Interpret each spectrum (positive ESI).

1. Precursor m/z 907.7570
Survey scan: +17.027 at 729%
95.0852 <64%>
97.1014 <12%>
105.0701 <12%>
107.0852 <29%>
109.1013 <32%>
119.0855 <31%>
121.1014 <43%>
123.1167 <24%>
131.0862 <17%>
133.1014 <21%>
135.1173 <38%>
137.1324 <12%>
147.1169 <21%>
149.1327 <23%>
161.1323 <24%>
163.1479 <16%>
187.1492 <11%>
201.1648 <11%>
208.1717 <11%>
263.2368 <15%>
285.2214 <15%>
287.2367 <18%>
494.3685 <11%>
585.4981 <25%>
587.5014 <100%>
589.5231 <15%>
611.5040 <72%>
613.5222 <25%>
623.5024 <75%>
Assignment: Ion formula C58H100NO6+; adduct and structure open. What was isolated is the M+1 isotope of that ion. Estimated probability 0.93. It comes off at 1231 s. Collision energy 30.

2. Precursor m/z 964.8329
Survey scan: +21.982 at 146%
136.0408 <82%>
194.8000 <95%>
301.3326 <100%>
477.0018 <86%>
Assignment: Best ion formula, uncertain: C62H110NO6+. This scan alone may not settle the call. Some main peaks are unassigned, so the spectrum may be mixed. It comes off at 1231 s. Collision energy 30.

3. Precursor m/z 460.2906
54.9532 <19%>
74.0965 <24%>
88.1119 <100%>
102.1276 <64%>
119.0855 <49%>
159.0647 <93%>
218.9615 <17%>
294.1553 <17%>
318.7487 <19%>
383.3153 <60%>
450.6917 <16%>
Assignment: Tentative formulas, best first: C23H42NO8+ (58% of fragment height). Under C23H42NO8+: main product ions: 159.0647 C7H11O4+, 119.0855 C9H11+. The spectrum may be mixed. It comes off at 1232 s. Collision energy 30.

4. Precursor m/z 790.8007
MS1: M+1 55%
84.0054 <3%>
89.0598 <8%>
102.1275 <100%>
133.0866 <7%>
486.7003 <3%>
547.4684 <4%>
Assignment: Small ions: 102.1275 C6H16N+, 89.0598 C4H9O2+. It comes off at 1232 s. Collision energy 30.

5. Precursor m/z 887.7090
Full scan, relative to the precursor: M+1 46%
109.1015 <4%> [C8H13+]
347.0572 <3%>
401.8320 <3%>
476.3143 <3%>
583.4692 <4%> [C36H64NaO4+]
585.4875 <4%> [C38H65O4+]
887.7097 <100%> [C56H96NaO6+ precursor]
Assignment: Best ion formula, uncertain: C56H96NaO6+. It comes off at 1232 s. Collision energy 30.

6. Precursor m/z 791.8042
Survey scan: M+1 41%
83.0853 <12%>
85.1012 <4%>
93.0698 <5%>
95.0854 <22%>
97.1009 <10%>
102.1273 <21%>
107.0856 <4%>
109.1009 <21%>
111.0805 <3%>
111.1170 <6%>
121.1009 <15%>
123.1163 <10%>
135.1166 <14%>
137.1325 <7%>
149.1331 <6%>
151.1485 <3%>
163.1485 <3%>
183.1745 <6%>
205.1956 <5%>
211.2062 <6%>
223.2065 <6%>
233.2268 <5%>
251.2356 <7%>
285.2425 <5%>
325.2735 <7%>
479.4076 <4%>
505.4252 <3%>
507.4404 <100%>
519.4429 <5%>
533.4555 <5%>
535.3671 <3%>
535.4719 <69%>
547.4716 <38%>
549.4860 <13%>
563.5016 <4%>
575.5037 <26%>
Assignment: Small ions: 137.1325 C10H17+, 135.1166 C10H15+, 123.1163 C9H15+, 121.1009 C9H13+, 111.1170 C8H15+, 109.1009 C8H13+, 102.1273 C6H16N+, 97.1009 C7H13+, 95.0854 C7H11+, 83.0853 C6H11+. It comes off at 1232 s. Collision energy 30.

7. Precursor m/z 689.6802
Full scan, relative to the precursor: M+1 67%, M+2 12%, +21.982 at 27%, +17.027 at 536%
81.0698 <48%> [C6H9+]
83.0853 <62%> [C6H11+]
85.1011 <20%> [C6H13+]
89.0595 <10%>
95.0854 <100%> [C7H11+]
97.1010 <71%> [C7H13+]
99.0803 <6%> [C6H11O+]
99.1168 <7%> [C7H15+]
109.1009 <89%> [C8H13+]
111.1165 <49%> [C8H15+]
121.1007 <10%> [C9H13+]
123.1166 <43%> [C9H15+]
125.1324 <14%> [C9H17+]
133.0866 <9%>
135.1164 <6%> [C10H15+]
137.1321 <28%> [C10H17+]
139.1481 <8%> [C10H19+]
151.1486 <19%> [C11H19+]
165.1643 <10%> [C12H21+]
179.1793 <7%> [C13H23+]
198.9678 <5%>
207.2105 <6%> [C15H27+]
247.2419 <6%> [C18H31+]
265.2528 <13%> [C18H33O+]
317.2114 <5%>
389.3064 <5%>
389.4152 <21%>
407.4211 <6%>
505.6869 <5%>
622.1664 <5%>
Assignment: Best ion formula, uncertain: C46H89O3+. It comes off at 1232 s. Collision energy 30.

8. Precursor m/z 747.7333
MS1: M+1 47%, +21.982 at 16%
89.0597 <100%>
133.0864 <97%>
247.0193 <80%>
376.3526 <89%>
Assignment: Best ion formula, uncertain: C48H95N2O3+. Another ion of the same compound would help confirm this. Estimated probability 0.69. It comes off at 1232 s. Collision energy 30.

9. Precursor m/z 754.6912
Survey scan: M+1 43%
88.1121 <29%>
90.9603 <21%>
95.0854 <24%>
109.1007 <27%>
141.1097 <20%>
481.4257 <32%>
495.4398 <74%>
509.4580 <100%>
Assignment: Ion formula C46H92NO6+; adduct and structure open. It comes off at 1232 s. Collision energy 30.

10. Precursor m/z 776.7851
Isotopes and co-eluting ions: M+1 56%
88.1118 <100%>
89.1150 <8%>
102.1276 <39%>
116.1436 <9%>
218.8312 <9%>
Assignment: Small ions: 116.1436 C7H18N+, 102.1276 C6H16N+, 88.1118 C5H14N+. It comes off at 1232 s. Collision energy 30.

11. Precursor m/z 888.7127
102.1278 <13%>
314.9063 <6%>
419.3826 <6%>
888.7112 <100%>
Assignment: Best ion formula, uncertain: C56H96NaO6+. What was isolated is the M+1 isotope of that ion. The spectrum may be mixed. It comes off at 1233 s. Collision energy 30.

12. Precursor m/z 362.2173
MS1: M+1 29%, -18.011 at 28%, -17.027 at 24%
57.1529 <33%>
88.1121 <100%> [C5H14N+]
99.0442 <64%> [C5H7O2+]
312.9008 <31%>
Assignment: Best ion formula, uncertain: C17H32NO7+. This scan alone may not settle the call. Estimated probability 0.71. It comes off at 1233 s. Collision energy 30.

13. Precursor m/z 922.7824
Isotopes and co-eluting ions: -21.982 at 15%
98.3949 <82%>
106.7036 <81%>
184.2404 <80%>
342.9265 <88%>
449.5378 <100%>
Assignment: Best ion formula, uncertain: C59H104NO6+. This scan alone may not settle the call. Some main peaks are unassigned, so the spectrum may be mixed. It comes off at 1233 s. Collision energy 30.

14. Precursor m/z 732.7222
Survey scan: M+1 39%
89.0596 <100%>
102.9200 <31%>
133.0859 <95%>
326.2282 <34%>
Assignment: Best ion formula, uncertain: C48H94NO3+. Another ion of the same compound would help confirm this. Estimated probability 0.64. It comes off at 1233 s. Collision energy 30.

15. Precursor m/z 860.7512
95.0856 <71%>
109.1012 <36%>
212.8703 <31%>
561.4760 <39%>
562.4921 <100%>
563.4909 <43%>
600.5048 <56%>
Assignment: Best ion formula, uncertain: C54H100NO6+. What was isolated is the M+2 isotope of that ion. The spectrum may be mixed. It comes off at 1233 s. Collision energy 30.

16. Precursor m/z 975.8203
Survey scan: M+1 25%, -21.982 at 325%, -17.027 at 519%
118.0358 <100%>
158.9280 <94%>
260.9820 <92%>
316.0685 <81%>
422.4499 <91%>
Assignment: Best ion formula, uncertain: C63H108NO6+. What was isolated is the M+1 isotope of that ion. It comes off at 1233 s. Collision energy 30.

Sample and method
Source: Caenorhabditis elegans
Instrument: Thermo Orbitrap ID-X Tribrid
Study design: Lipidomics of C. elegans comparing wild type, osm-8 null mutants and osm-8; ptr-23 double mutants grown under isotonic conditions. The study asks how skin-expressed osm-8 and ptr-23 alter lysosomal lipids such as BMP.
Sample: medium: NGM plates with OP50, 51 mM NaCl; material: whole worms (day 1 adults); genotype: osm-8(dr170) mutant; time: day 1 adult; method: positive mode lipidomics, C18
Project: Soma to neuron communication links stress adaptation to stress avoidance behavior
